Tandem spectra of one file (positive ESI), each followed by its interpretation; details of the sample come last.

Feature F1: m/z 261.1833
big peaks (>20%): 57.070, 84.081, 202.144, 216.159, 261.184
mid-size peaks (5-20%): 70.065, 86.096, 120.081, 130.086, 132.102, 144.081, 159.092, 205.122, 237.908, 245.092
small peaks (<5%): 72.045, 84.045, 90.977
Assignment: Losses from the precursor: C4H8 to 205.122. Small ions: 86.096 C5H12N+, 84.081 C5H10N+, 70.065 C4H8N+, 57.070 C4H9+. It comes off at 67 s.

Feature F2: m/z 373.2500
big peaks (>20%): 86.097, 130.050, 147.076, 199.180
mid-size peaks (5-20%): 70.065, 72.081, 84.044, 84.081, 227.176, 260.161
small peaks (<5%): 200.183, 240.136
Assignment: Small ions: 130.050 C5H8NO3+, 86.097 C5H12N+, 84.081 C5H10N+, 84.044 C4H6NO+, 72.081 C4H10N+, 70.065 C4H8N+. Ranked ion formulas (unconfirmed): C22H33N2O3+ (78% of fragment height). It comes off at 68 s.

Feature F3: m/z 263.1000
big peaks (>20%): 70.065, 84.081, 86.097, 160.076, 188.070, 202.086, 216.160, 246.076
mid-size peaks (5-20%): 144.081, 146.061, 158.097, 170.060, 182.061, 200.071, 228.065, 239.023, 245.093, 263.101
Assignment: Small ions: 86.097 C5H12N+, 84.081 C5H10N+, 70.065 C4H8N+. It comes off at 69 s.

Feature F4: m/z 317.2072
big peaks (>20%): 84.081 [C5H10N+], 128.071 [C6H10NO2+], 130.086 [C6H12NO2+], 142.086 [C7H12NO2+], 203.103 [C8H15N2O4+], 317.208 [C15H29N2O5+ (precursor)]
mid-size peaks (5-20%): 70.065 [C4H8N+], 82.065 [C5H8N+], 85.084, 86.097 [C5H12N+], 98.097 [C6H12N+], 147.113 [C6H15N2O2+], 186.076 [C8H12NO4+]
small peaks (<5%): 173.128 [C8H17N2O2+]
Assignment: C15H29N2O5+; most likely C15H28N2O5 as [M+H]+. No structure assigned. It comes off at 69 s.

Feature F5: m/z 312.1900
big peaks (>20%): 84.081 [C5H10N+], 110.071 [C5H8N3+], 120.081 [C8H10N+], 266.186 [C14H24N3O2+], 312.190 [C15H26N3O4+ (precursor)]
mid-size peaks (5-20%): 57.071 [C4H9+], 70.066 [C4H8N+], 71.086 [C5H11+], 72.081 [C4H10N+], 86.097 [C5H12N+], 116.071 [C5H10NO2+], 129.102 [C6H13N2O+], 130.087 [C6H12NO2+], 136.076 [C8H10NO+], 156.077 [C6H10N3O2+], 221.165 [C13H21N2O+], 248.902
small peaks (<5%): 147.113 [C6H15N2O2+]
Assignment: C15H26N3O4+; most likely C15H25N3O4 as [M+H]+. No structure assigned. It comes off at 71 s.

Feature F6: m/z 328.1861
big peaks (>20%): 110.071 [C5H8N3+], 156.077 [C6H10N3O2+], 282.181 [C14H24N3O3+], 328.186 [C15H26N3O5+ (precursor)]
mid-size peaks (5-20%): 70.066 [C4H8N+], 72.081 [C4H10N+], 84.081 [C5H10N+], 86.096 [C5H12N+], 95.060 [C5H7N2+], 109.101 [C8H13+], 116.071 [C5H10NO2+]
small peaks (<5%): 52.049, 58.040, 128.071 [C6H10NO2+], 133.047, 149.085, 283.183, 296.315
Assignment: C15H26N3O5+; most likely C15H25N3O5 as [M+H]+. No structure assigned. Likely class: Carboxylic acids and derivatives. It comes off at 72 s.
Candidates for C15H25N3O5 [M+H]+, with the chance of each: 0.11 O=C(CCCCCCC(O)CO)NC(Cc1cnc[nH]1)C(=O)O (in silico); 0.89 none of these

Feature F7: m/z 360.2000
big peaks (>20%): 70.065 [C4H8N+], 84.081 [C5H10N+], 86.097 [C5H12N+], 102.091 [C5H12NO+], 360.202 [C17H30NO7+ (precursor)]
mid-size peaks (5-20%): 72.081 [C4H10N+], 84.045 [C4H6NO+], 101.070, 102.055 [C4H8NO2+], 116.071 [C5H10NO2+], 123.117 [C9H15+], 129.102, 130.086 [C6H12NO2+], 147.112, 191.076, 196.819, 215.066, 308.003
Assignment: C17H30NO7+; most likely C17H29NO7 as [M+H]+. No structure assigned. A better scan would help confirm this. It comes off at 72 s.
Candidates for C17H29NO7 [M+H]+, with the chance of each: 0.11 CC1(C)CC(OC(=O)CC(CC(=O)O)C(=O)O)CC(C)(C)N1CCO (in silico); 0.89 none of these

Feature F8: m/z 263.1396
big peaks (>20%): 70.065 [C4H8N+], 86.097 [C5H12N+], 202.086 [C12H12NO2+], 239.023, 257.033
mid-size peaks (5-20%): 150.059, 160.076 [C10H10NO+], 182.060 [C12H8NO+], 200.071 [C12H10NO2+], 216.160, 221.012, 244.992, 246.076, 263.141 [C14H19N2O3+ (precursor)]
small peaks (<5%): 84.081 [C5H10N+], 240.026
Assignment: C14H19N2O3+; most likely C14H18N2O3 as [M+H]+. No structure assigned. It comes off at 73 s.

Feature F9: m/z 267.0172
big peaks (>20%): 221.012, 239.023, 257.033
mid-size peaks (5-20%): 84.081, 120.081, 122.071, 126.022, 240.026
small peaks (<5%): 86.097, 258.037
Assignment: Losses from the precursor: CO to 239.023, CH2O2 to 221.012. It comes off at 73 s.

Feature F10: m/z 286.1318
big peaks (>20%): 123.117 [C9H15+], 251.095 [C10H19O5S+]
mid-size peaks (5-20%): 70.065, 71.050 [C4H7O+], 81.070 [C6H9+], 84.081, 86.097, 141.127 [C9H17O+], 233.084 [C10H17O4S+], 239.022, 252.098, 257.033
small peaks (<5%): 67.055 [C5H7+], 72.081, 124.120, 130.086, 217.016, 221.011
Assignment: Best ion formula, uncertain: C10H24NO6S+. It comes off at 75 s.

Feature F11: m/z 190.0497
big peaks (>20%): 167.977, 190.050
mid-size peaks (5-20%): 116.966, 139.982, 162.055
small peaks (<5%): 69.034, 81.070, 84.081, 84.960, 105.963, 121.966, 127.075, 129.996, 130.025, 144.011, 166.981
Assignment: Best ion formula, uncertain: C10H8NO3+. It comes off at 75 s.

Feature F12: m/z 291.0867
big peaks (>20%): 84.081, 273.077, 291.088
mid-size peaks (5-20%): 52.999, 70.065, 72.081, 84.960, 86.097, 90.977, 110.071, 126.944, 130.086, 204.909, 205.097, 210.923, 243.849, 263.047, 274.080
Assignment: Losses from the precursor: H2O to 273.077. Small ions: 86.097 C5H12N+, 84.081 C5H10N+, 72.081 C4H10N+, 70.065 C4H8N+. It comes off at 75 s.

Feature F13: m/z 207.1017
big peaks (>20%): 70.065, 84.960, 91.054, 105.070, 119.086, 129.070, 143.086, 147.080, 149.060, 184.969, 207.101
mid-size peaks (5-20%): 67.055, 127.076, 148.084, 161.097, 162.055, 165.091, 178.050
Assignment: Losses from the precursor: C2H2O to 165.091, CH2O2 to 161.097, C2H4O2 to 147.080, CH2O2 + H2O to 143.086. Small ions: 143.086 C11H11+, 129.070 C10H9+, 119.086 C9H11+, 105.070 C8H9+, 91.054 C7H7+, 70.065 C4H8N+, 67.055 C5H7+. It comes off at 76 s.

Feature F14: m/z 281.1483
big peaks (>20%): 147.092 [C9H11N2+], 281.149 [C14H21N2O4+ (precursor)]
mid-size peaks (5-20%): 70.066 [C4H8N+], 84.081 [C5H10N+], 86.097 [C5H12N+], 110.071, 239.023
small peaks (<5%): 72.081 [C4H10N+], 116.071 [C5H10NO2+], 120.081 [C8H10N+], 130.086 [C6H12NO2+], 148.095, 229.107, 236.175, 257.034, 258.037
Assignment: C14H21N2O4+; most likely C14H20N2O4 as [M+H]+. No structure assigned. It comes off at 76 s.

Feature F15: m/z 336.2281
big peaks (>20%): 84.081 [C5H10N+], 102.055 [C4H8NO2+], 123.079 [C6H9N3+•], 206.118 [C12H16NO2+], 336.228 [C18H30N3O3+ (precursor)]
mid-size peaks (5-20%): 56.050 [C3H6N+], 70.065 [C4H8N+], 72.081 [C4H10N+], 86.096 [C5H12N+], 107.049 [C7H7O+], 130.086 [C6H12NO2+], 207.122
small peaks (<5%): 60.056, 122.071 [C6H8N3+], 129.102 [C6H13N2O+], 147.112 [C6H15N2O2+]
Assignment: C18H30N3O3+; most likely C18H29N3O3 as [M+H]+. No structure assigned. It comes off at 78 s.
Candidates for C18H29N3O3 [M+H]+, with the chance of each: 0.09 CC(=O)NCCCNCCCCNC(=O)CCc1ccc(O)cc1 (in silico); 0.07 CC(=O)NCCCCNCCCNC(=O)CCc1ccc(O)cc1 (in silico); 0.84 none of these

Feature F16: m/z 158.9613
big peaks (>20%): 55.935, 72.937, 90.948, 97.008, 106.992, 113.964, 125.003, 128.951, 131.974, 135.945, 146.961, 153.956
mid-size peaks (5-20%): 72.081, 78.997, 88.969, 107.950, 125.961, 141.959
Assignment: Reads as inorganic or metal-containing ion. It comes off at 79 s.

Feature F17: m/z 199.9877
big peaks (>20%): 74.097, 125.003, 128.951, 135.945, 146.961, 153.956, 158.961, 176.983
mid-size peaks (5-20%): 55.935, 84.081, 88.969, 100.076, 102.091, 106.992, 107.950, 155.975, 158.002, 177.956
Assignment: Reads as inorganic or metal-containing ion. It comes off at 80 s.

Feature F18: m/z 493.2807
big peaks (>20%): 112.112 [C7H14N+], 129.139 [C7H17N2+], 155.118 [C8H15N2O+], 493.281 [C28H37N4O4+ (precursor)]
mid-size peaks (5-20%): 84.081 [C5H10N+], 98.097 [C6H12N+], 198.160 [C10H20N3O+], 212.176 [C11H22N3O+], 229.202 [C11H25N4O+], 240.171 [C12H22N3O2+], 251.070 [C16H11O3+], 265.085 [C17H13O3+], 464.256 [C27H34N3O4+], 476.256 [C28H34N3O4+]
small peaks (<5%): 100.076 [C5H10NO+], 322.144 [C20H20NO3+], 348.122 [C21H18NO4+], 348.161 [C22H22NO3+]
Assignment: Tentatively O=C1C2c3cc(ccc3OC2c2ccc(O)cc2)C2CC(O)=NCCCN1CCCCNCCCN2 or a related isomer (C28H36N4O4, [M+H]+). It comes off at 80 s.
Candidates for C28H36N4O4 [M+H]+, with the chance of each: 0.42 O=C1C2c3cc(ccc3OC2c2ccc(O)cc2)C2CC(O)=NCCCN1CCCCNCCCN2; 0.13 O=C1CC2NCCCNCCCCN(CCCN1)C(=O)C1c3c(cccc32)OC1c1ccc(O)cc1; 0.06 O=C1CC2NCCCNCCCCN(CCCN1)C(=O)C=Cc1ccc(O)c(c1)Oc1ccc2cc1; 0.39 none of these

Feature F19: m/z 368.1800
big peaks (>20%): 70.065 [C4H8N+], 84.081 [C5H10N+], 136.076 [C8H10NO+], 223.108 [C11H15N2O3+]
mid-size peaks (5-20%): 60.045 [C2H6NO+], 86.097 [C5H12N+], 87.055 [C3H7N2O+], 90.977, 116.070 [C5H10NO2+], 129.102 [C6H13N2O+], 130.086 [C6H12NO2+], 178.086 [C10H12NO2+], 224.111, 251.103 [C12H15N2O4+], 281.148 [C14H21N2O4+], 322.174 [C16H24N3O4+], 324.150, 368.180 [C17H26N3O6+ (precursor)]
Assignment: Tentatively Ser-Tyr-Val, CC(C)C(NC(=O)C(Cc1ccc(O)cc1)NC(=O)C(N)CO)C(=O)O or a related isomer (C17H25N3O6, [M+H]+). It comes off at 81 s.
Candidates for C17H25N3O6 [M+H]+, with the chance of each: 0.65 Ser-Tyr-Val, CC(C)C(NC(=O)C(Cc1ccc(O)cc1)NC(=O)C(N)CO)C(=O)O; 0.05 Tyr-Ser-Val, CC(C)C(NC(=O)C(CO)NC(=O)C(N)Cc1ccc(O)cc1)C(=O)O; 0.30 none of these

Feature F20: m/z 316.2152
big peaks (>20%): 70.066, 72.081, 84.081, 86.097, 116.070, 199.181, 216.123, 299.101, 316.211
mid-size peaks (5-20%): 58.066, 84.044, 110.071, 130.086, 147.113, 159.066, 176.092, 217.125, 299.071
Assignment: Small ions: 116.070 C5H10NO2+, 86.097 C5H12N+, 84.081 C5H10N+, 84.044 C4H6NO+, 72.081 C4H10N+, 70.066 C4H8N+, 58.066 C3H8N+. It comes off at 81 s.

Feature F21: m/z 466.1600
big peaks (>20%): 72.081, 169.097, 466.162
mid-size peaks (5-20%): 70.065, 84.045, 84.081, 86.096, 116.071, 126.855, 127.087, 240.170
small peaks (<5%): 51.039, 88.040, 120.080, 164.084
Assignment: Small ions: 120.080 C8H10N+, 116.071 C5H10NO2+, 88.040 C3H6NO2+, 86.096 C5H12N+, 84.081 C5H10N+, 84.045 C4H6NO+, 72.081 C4H10N+, 70.065 C4H8N+. Ranked ion formulas (unconfirmed): C24H24N3O7+ (89% of fragment height). It comes off at 82 s.

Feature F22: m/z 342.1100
big peaks (>20%): 84.081 [C5H10N+], 110.071 [C5H8N3+], 156.077 [C6H10N3O2+], 187.039 [C11H7O3+], 296.102 [C16H14N3O3+], 342.109 [C17H16N3O5+ (precursor)]
mid-size peaks (5-20%): 70.065 [C4H8N+], 72.081, 86.097, 95.060 [C5H7N2+], 112.087 [C5H10N3+], 116.071 [C5H10NO2+], 130.086, 159.044 [C10H7O2+], 214.126, 296.197, 297.107
small peaks (<5%): 296.162
Assignment: C17H16N3O5+; most likely C17H15N3O5 as [M+H]+. No structure assigned. It comes off at 85 s.

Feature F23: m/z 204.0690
big peaks (>20%): 110.060 [C6H8NO+], 123.080 [C8H11O+], 133.032 [C5H9O2S+], 146.060, 151.075, 169.086, 187.097, 188.070, 204.069 [C8H14NO3S+ (precursor)]
mid-size peaks (5-20%): 61.011 [C2H5S+], 81.070 [C6H9+], 88.039 [C3H6NO2+], 95.086 [C7H11+], 102.055 [C4H8NO2+], 104.053 [C4H10NS+], 121.065 [C8H9O+], 130.050 [C5H8NO3+], 141.091 [C8H13O2+]
Assignment: Best ion formula, uncertain: C8H14NO3S+. The call may need more than this one scan. It comes off at 86 s.

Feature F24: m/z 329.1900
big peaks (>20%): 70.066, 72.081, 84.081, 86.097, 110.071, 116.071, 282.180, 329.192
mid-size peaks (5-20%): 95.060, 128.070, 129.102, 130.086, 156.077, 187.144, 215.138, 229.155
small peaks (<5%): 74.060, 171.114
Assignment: C15H26N3O5+; most likely C15H25N3O5 as [M+H]+. No structure assigned. The selected precursor is its M+1 isotope peak. It comes off at 86 s.

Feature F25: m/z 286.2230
big peaks (>20%): 70.065 [C4H8N+], 72.081 [C4H10N+], 86.097 [C5H12N+], 114.103 [C5H12N3+], 128.107 [C7H14NO+], 286.223 [C13H28N5O2+ (precursor)]
mid-size peaks (5-20%): 84.081 [C5H10N+], 116.071 [C5H10NO2+], 128.070 [C6H10NO2+], 129.102 [C6H13N2O+], 142.123 [C8H16NO+], 144.102 [C7H14NO2+], 156.102 [C8H14NO2+]
small peaks (<5%): 88.039 [C3H6NO2+], 97.076 [C5H9N2+], 131.128 [C5H15N4+], 147.112 [C6H15N2O2+], 153.055
Assignment: Best ion formula, uncertain: C13H28N5O2+. It comes off at 86 s.
Candidates for C13H27N5O2 [M+H]+, with the chance of each: 0.16 CC(=O)NC(CC(C)C)C(=O)NCCCCNC(=N)N (in silico); 0.84 none of these

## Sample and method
Organism or sample type: Mus musculus
Mass spectrometer: Q Exactive
Study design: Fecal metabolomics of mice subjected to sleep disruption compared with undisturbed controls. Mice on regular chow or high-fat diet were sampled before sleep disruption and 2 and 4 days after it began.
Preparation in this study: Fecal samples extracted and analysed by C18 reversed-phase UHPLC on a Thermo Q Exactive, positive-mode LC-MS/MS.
This injection: material: feces; strain: C57BL/6N; latitude and longitude as deposited: 42.06 N, 87.67 W; time: before sleep disruption; treatment: sleep disruption; medium: regular chow diet; method: C18 RP UHPLC, Q Exactive, positive mode
Data set: ONR MouseStudy
MassIVE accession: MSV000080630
